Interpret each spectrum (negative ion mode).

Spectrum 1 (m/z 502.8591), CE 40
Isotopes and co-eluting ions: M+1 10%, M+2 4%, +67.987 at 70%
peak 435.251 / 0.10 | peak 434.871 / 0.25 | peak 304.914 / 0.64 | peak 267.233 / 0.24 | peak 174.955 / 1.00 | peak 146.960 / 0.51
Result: Likely inorganic or metal-containing ion. (p = 0.80). RT = 12.0 min

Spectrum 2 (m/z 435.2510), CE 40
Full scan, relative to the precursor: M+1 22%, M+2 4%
peak 435.251 / 0.26 C21H40O7P- precursor | peak 304.914 / 0.23 | peak 267.233 / 1.00 C17H31O2- | peak 174.955 / 0.26 | peak 167.011 / 0.05 C4H8O5P- | peak 146.960 / 0.20 | peak 110.984 / 0.05 CH4O4P- | peak 78.958 / 0.06 O3P-
Result: C21H40O7P-; most likely C21H41O7P as [M-H]-. No structure assigned. (p = 0.80). RT = 12.0 min.
Chance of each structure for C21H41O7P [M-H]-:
CCCCCCCC=CCCCCCCCC(=O)OCC(O)COP(=O)(O)OC (in silico) (15%)
other (85%)

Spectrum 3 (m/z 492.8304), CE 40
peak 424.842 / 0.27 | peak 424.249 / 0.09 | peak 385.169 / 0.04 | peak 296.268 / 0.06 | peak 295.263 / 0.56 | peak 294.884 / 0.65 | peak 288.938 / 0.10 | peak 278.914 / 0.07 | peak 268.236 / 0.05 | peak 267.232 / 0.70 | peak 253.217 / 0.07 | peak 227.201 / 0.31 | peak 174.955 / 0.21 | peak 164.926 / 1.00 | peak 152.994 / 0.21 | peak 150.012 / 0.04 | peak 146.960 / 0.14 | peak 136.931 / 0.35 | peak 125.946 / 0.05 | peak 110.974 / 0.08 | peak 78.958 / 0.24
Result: Likely inorganic or metal-containing ion. (p = 0.80) The spectrum may be mixed. RT = 12.0 min

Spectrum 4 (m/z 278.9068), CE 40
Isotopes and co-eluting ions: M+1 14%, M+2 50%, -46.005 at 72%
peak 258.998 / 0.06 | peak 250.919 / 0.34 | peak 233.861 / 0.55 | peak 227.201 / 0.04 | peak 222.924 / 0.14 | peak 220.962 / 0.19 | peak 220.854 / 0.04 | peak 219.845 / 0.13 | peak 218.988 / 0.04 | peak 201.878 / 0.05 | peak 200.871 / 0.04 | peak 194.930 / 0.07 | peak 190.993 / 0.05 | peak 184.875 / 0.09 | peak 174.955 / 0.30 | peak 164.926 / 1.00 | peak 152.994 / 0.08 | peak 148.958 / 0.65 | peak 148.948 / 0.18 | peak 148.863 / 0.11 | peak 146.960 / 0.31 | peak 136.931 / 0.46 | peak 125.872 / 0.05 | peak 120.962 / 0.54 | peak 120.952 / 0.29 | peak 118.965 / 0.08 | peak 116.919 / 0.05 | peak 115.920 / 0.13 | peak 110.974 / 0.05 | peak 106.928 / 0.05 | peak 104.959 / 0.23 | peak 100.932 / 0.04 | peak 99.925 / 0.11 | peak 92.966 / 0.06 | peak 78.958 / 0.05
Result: Likely inorganic or metal-containing ion. (p = 0.80). RT = 12.0 min

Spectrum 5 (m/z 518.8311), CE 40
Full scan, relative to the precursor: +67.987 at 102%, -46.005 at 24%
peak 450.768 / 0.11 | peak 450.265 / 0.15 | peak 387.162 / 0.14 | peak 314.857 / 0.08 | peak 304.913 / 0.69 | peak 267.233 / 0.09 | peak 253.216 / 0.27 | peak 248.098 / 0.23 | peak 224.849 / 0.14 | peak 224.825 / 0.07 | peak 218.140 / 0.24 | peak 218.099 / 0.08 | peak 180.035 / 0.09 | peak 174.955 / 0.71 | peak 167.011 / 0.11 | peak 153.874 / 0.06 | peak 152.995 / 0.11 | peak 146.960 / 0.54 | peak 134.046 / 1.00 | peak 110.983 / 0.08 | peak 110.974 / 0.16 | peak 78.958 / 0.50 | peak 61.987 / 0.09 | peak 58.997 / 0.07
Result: Likely inorganic or metal-containing ion. This scan alone may not settle the call. (p = 0.78). RT = 12.0 min

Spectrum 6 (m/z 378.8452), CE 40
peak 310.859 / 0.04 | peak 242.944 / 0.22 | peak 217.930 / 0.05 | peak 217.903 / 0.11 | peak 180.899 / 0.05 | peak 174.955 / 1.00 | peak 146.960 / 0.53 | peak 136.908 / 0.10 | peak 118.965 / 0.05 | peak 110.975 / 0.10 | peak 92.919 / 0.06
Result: Likely inorganic or metal-containing ion. (p = 0.80) The spectrum may be mixed. RT = 12.0 min

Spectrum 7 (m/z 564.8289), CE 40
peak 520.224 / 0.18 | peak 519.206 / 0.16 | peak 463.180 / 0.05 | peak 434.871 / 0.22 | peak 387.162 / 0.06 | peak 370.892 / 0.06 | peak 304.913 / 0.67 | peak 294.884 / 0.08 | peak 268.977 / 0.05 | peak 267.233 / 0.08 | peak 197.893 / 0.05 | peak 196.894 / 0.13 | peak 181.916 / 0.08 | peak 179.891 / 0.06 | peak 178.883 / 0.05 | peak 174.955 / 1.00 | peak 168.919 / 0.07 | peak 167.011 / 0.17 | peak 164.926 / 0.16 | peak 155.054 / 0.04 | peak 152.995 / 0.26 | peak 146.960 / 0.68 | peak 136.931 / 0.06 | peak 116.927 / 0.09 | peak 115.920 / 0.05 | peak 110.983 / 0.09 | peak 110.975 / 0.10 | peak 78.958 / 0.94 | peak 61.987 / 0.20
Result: Likely inorganic or metal-containing ion. (p = 0.80) The spectrum may be mixed. RT = 12.0 min

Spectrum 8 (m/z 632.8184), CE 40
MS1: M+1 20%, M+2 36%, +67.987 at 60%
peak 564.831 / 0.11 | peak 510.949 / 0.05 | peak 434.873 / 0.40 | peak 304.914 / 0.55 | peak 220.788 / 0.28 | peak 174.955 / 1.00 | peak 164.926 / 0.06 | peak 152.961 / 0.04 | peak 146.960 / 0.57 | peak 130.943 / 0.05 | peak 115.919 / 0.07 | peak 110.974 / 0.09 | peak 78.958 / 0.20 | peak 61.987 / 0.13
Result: Likely inorganic or metal-containing ion. (p = 0.80). RT = 12.0 min

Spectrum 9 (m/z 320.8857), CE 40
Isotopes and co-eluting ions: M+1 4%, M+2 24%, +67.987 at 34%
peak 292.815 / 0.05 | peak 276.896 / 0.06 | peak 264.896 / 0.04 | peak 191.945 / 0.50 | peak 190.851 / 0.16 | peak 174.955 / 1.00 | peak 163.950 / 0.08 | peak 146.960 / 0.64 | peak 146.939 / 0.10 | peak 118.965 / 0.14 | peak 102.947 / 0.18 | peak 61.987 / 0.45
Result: Likely inorganic or metal-containing ion. (p = 0.80). RT = 12.0 min

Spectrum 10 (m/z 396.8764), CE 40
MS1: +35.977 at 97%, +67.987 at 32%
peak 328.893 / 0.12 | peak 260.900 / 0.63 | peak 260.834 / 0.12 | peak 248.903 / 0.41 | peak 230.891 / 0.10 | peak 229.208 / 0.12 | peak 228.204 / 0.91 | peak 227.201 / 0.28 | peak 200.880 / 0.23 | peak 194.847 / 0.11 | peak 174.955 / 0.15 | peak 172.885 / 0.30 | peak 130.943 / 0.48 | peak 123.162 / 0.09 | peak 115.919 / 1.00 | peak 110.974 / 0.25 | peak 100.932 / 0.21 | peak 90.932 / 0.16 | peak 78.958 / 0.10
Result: Likely inorganic or metal-containing ion. (p = 0.80). RT = 12.0 min

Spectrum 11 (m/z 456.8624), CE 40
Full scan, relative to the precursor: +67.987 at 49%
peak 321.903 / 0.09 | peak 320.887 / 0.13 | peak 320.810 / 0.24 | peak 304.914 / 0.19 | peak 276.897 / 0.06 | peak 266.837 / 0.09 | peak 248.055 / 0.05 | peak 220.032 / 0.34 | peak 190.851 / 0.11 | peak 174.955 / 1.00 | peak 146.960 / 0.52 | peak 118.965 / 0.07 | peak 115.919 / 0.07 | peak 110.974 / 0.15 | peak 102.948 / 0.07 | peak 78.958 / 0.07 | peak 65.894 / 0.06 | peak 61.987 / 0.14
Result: Likely inorganic or metal-containing ion. (p = 0.80). RT = 12.0 min

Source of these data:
Organism: Edwardsiella tarda
Mass spectrometer: Agilent 6470A
Strain: ATCC 15947
Treatment: control (no arginine)
Material: Bacterial cells
Medium: M9 minimal medium
Time: 5 h
This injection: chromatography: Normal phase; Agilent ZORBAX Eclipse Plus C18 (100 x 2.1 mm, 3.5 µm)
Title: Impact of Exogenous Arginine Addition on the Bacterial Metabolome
